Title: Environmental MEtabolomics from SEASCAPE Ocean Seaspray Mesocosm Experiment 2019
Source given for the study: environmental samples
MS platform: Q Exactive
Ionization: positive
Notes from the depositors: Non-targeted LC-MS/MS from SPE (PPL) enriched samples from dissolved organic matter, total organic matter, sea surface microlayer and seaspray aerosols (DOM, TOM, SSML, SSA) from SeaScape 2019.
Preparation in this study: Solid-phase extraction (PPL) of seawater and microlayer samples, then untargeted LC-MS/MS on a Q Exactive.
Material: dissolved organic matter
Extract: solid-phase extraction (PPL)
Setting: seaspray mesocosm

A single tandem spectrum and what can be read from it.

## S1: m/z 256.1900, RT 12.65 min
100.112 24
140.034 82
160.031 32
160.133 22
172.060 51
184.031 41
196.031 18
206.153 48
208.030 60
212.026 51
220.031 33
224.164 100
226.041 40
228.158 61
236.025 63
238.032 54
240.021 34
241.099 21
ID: Best ion formula, uncertain: C14H26NO3+.
